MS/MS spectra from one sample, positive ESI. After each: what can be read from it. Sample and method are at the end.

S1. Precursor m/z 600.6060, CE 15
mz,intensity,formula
250.252,144,C17H32N+
250.256,74,
263.243,71,
264.269,999,C18H34N+
265.267,86,
265.274,189,
366.196,45,
600.608,140,precursor
Assignment: Likely the lipid Cer 41:1;O2 (C41H81NO3, [M+H-2H2O]+). This ion alone may not settle the call. The spectrum may be mixed. Eluted at 591 s.

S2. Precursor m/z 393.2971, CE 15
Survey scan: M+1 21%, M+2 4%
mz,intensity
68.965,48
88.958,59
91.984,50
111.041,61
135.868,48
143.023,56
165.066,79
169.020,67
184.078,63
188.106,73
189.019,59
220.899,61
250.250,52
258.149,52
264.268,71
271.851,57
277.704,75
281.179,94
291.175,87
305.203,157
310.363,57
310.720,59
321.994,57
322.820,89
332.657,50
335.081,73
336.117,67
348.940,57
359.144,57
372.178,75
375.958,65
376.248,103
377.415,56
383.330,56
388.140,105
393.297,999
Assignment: Ion formula probably C22H42NaO4+. This scan alone may not settle the call. Eluted at 610 s.

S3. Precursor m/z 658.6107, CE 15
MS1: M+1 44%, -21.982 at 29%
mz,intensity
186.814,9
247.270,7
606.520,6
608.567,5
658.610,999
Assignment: Ion formula C41H81NNaO3+; adduct and structure open. This ion alone may not settle the call. Eluted at 586 s.

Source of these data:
MS platform: Waters SYNAPT G2-S
